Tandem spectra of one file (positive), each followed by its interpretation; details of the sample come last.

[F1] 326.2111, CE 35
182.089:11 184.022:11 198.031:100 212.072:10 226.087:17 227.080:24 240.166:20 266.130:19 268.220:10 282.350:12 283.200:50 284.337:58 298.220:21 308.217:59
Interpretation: Tentative composition C21H28NO2+. This scan alone may not settle the call. Much of the strong signal is not assigned to this ion. It comes off at 5683 s.

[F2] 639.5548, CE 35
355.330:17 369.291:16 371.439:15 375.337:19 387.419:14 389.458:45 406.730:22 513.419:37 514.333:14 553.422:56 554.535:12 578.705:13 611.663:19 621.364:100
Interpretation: Tentative composition C39H75O6+. This scan alone may not settle the call. Much of the strong signal is not assigned to this ion. It comes off at 5684 s.

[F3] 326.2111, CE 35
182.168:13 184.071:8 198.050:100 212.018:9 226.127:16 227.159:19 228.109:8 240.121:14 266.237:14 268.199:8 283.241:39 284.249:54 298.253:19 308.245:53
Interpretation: Tentative composition C21H28NO2+. This scan alone may not settle the call. Much of the strong signal is not assigned to this ion. It comes off at 5687 s.

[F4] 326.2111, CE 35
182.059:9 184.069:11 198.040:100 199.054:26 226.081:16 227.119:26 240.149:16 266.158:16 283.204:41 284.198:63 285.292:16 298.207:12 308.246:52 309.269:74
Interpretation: Tentative composition C21H28NO2+. This scan alone may not settle the call. Much of the strong signal is not assigned to this ion. It comes off at 5688 s.

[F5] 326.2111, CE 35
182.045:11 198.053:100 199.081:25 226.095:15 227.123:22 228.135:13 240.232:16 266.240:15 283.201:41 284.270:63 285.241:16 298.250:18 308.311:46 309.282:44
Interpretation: Tentative composition C21H28NO2+. Much of the strong signal is not assigned to this ion. It comes off at 5691 s.

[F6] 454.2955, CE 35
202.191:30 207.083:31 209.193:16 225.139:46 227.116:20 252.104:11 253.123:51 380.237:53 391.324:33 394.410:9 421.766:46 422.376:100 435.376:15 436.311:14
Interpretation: Tentative composition C28H40NO4+. Much of the strong signal is not assigned to this ion. It comes off at 5705 s.

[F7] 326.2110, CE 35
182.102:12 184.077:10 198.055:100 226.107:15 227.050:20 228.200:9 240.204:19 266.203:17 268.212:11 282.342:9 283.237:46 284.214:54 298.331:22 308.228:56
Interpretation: Tentative composition C21H28NO2+. Much of the strong signal is not assigned to this ion. It comes off at 5716 s.

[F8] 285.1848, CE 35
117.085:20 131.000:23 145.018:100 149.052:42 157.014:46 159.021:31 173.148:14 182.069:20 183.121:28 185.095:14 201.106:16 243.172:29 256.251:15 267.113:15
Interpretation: Tentative composition C19H25O2+. This scan alone may not settle the call. Much of the strong signal is not assigned to this ion. It comes off at 5730 s.

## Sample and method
Listed for the study as a whole: Petroselinum crispum, blank sample
Acquired on: LTQ-FT (Thermo Fisher Scientific)
This injection: tissue: root; treatment: cultivation shelf grown; organism: Petroselinum crispum
Data set: LC-MS analysis of parsley
Repository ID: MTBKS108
